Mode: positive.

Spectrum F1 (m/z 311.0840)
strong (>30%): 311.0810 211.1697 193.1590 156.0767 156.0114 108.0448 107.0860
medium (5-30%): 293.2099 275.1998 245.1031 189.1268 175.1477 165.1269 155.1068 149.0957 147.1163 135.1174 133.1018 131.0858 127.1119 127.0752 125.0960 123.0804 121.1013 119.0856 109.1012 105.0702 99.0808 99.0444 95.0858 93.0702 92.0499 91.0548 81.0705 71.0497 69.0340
Likely Sulfadimethoxine, COc1cc(NS(=O)(=O)c2ccc(N)cc2)nc(OC)n1 or a close isomer (C12H14N4O4S, [M+H]+). Class: Benzene and substituted derivatives. This scan alone may not settle the call. Confidence 0.86. Elutes at 255 s.
Assigned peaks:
  69.0340 C4H5O+
  71.0497 C4H7O+
  81.0705 C6H9+
  91.0548 C7H7+
  92.0499 C6H6N+
  93.0702 C7H9+
  95.0858 C7H11+
  99.0444 C5H7O2+
  99.0808 C6H11O+
  105.0702 C8H9+
  107.0860 C8H11+
  108.0448 C6H6NO+
  109.1012 C8H13+
  119.0856 C9H11+
  121.1013 C9H13+
  123.0804 C8H11O+
  125.0960 C8H13O+
  127.0752 C7H11O2+
  131.0858 C10H11+
  133.1018 C10H13+
  135.1174 C10H15+
  149.0957 C10H13O+
  155.1068 C9H15O2+
  156.0114 C6H6NO2S+
  156.0767 C6H10N3O2+
  165.1269 C9H15N3+•
  189.1268 C11H15N3+•
  245.1031 C12H13N4O2+ loss of H2O2S
  311.0810 precursor
Structure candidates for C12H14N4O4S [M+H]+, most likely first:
  Sulfadimethoxine, COc1cc(NS(=O)(=O)c2ccc(N)cc2)nc(OC)n1, p=0.39
  Sulfadoxine, COc1ncnc(NS(=O)(=O)c2ccc(N)cc2)c1OC, p=0.08
  sulphamoprine, COc1cc(OC)nc(NS(=O)(=O)c2ccc(N)cc2)n1, p=0.06
  other, p=0.47

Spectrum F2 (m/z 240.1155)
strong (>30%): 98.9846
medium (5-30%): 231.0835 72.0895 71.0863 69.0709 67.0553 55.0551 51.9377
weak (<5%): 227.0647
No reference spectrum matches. No formula scored well. Low-mass fragments fit 71.0863 C5H11+, 69.0709 C5H9+, 67.0553 C5H7+, 55.0551 C4H7+. Elutes at 264 s.

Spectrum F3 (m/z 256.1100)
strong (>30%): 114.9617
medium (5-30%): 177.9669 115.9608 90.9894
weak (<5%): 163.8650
Ion formula probably C13H19ClNO2+. Much of the strong signal is not assigned to this ion. Elutes at 306 s.

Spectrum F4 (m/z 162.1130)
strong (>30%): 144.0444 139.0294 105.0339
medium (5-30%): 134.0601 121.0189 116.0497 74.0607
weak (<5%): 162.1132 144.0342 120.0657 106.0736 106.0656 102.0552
Ion formula probably C7H16NO3+. Another ion of the same compound would help confirm this. Elutes at 308 s.

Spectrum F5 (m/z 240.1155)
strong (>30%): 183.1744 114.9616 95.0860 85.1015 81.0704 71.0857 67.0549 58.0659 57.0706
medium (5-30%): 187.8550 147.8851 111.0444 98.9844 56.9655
Ion formula probably C13H19ClNO+. Confidence 0.69. Elutes at 310 s.
Assigned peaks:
  57.0706 C4H9+
  58.0659 C3H8N+
  67.0549 C5H7+
  71.0857 C5H11+
  81.0704 C6H9+
  85.1015 C6H13+
  95.0860 C7H11+

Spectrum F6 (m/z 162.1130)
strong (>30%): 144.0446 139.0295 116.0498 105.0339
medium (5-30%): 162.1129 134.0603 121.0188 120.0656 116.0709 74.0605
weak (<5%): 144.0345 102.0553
Ion formula probably C7H16NO3+. Another ion of the same compound would help confirm this. Elutes at 334 s.

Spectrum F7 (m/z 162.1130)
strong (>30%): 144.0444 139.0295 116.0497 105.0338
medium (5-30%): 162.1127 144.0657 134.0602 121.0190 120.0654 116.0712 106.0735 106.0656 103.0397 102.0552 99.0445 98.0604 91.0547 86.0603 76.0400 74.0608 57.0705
Ion formula probably C7H16NO3+. Elutes at 372 s.

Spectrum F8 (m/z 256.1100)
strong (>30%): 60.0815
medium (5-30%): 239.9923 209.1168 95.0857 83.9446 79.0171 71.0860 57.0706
Ion formula probably C13H19ClNO2+. This scan alone may not settle the call. Confidence 0.82. Elutes at 423 s.
Assigned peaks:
  57.0706 C4H9+
  60.0815 C3H10N+
  71.0860 C5H11+
  79.0171 C5H3O+
  95.0857 C7H11+
Structure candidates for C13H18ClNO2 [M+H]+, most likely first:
  N-(4-chloro-2-ethoxyphenyl)-2,2-dimethylpropanamide, CCOc1cc(Cl)ccc1NC(=O)C(C)(C)C, p=0.24
  other, p=0.76

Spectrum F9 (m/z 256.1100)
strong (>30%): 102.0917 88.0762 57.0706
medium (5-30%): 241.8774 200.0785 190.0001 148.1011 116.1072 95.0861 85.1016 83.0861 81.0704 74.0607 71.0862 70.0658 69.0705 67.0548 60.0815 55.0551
Ion C13H19ClNO2+, likely [M+H]+ of C13H18ClNO2; structure open. This scan alone may not settle the call. Confidence 0.72. Elutes at 472 s.
Assigned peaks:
  55.0551 C4H7+
  57.0706 C4H9+
  60.0815 C3H10N+
  67.0548 C5H7+
  69.0705 C5H9+
  70.0658 C4H8N+
  71.0862 C5H11+
  74.0607 C3H8NO+
  81.0704 C6H9+
  83.0861 C6H11+
  85.1016 C6H13+
  88.0762 C4H10NO+
  95.0861 C7H11+
  102.0917 C5H12NO+
  116.1072 C6H14NO+

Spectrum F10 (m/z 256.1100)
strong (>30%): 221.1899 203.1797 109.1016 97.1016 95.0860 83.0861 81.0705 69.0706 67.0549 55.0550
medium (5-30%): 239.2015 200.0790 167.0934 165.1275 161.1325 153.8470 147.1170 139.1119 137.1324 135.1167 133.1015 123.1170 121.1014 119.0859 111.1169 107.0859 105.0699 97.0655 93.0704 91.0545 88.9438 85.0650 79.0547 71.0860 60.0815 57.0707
Ion formula probably C13H19ClNO2+. This spectrum alone may not be enough to confirm it. Confidence 0.71. Elutes at 502 s.
Assigned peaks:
  55.0550 C4H7+
  57.0707 C4H9+
  60.0815 C3H10N+
  67.0549 C5H7+
  69.0706 C5H9+
  71.0860 C5H11+
  79.0547 C6H7+
  81.0705 C6H9+
  83.0861 C6H11+
  85.0650 C5H9O+
  91.0545 C7H7+
  93.0704 C7H9+
  95.0860 C7H11+
  97.0655 C6H9O+
  97.1016 C7H13+
  105.0699 C8H9+
  107.0859 C8H11+
  109.1016 C8H13+
  111.1169 C8H15+
  119.0859 C9H11+
  121.1014 C9H13+
  123.1170 C9H15+
  133.1015 C10H13+
  135.1167 C10H15+
  137.1324 C10H17+
  139.1119 C9H15O+
  147.1170 C11H15+
  161.1325 C12H17+ loss of CH2ClNO2
  165.1275 C11H17O+ loss of C2H2ClNO

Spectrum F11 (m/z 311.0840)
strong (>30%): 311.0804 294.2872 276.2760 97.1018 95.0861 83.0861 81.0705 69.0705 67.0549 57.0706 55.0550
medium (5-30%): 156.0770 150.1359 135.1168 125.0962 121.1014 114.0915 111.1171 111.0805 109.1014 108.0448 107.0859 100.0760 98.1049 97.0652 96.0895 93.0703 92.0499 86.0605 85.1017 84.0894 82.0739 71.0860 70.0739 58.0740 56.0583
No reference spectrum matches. No formula scored well. Low-mass fragments fit 109.1014 C8H13+, 107.0859 C8H11+, 97.1018 C7H13+, 95.0861 C7H11+, 93.0703 C7H9+, 92.0499 C6H6N+, 86.0605 C4H8NO+, 85.1017 C6H13+, 83.0861 C6H11+, 81.0705 C6H9+, 71.0860 C5H11+, 69.0705 C5H9+, 67.0549 C5H7+, 57.0706 C4H9+, 55.0550 C4H7+. Elutes at 521 s.

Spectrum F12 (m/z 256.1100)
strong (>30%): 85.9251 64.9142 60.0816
Ion C13H19ClNO2+, likely [M+H]+ of C13H18ClNO2; structure open. Confidence 0.80. Elutes at 580 s.
Assigned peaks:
  60.0816 C3H10N+
Structure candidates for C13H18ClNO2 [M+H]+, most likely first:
  Alaproclate, CC(N)C(=O)OC(C)(C)Cc1ccc(Cl)cc1, p=0.26
  other, p=0.74

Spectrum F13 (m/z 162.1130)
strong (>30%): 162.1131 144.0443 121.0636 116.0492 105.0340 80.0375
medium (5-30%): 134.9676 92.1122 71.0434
Ion formula probably C7H16NO3+. This scan alone may not settle the call. Elutes at 597 s.

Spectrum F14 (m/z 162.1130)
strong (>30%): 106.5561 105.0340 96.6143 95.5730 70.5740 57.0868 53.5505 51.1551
Ion formula probably C7H16NO3+. This scan alone may not settle the call. Elutes at 615 s.

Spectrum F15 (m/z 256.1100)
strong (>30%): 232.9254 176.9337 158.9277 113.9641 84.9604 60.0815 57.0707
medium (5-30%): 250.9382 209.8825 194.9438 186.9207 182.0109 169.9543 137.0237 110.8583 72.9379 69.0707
Ion formula probably C13H19ClNO2+. This scan alone may not settle the call. Elutes at 730 s.

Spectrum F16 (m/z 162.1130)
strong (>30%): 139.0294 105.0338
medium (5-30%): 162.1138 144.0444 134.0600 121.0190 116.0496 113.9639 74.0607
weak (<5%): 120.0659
Composition C7H16NO3+; not identified further. This scan alone may not settle the call. Elutes at 734 s.

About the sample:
Source given for the study: chemicals
Mass spectrometer: Q Exactive Plus
Material: skin swab extract
Method: positive mode, Q Exactive Plus
Treatment: carnitine spot, 10 uM
Setting: one swab
Extract: 50% ethanol
Title: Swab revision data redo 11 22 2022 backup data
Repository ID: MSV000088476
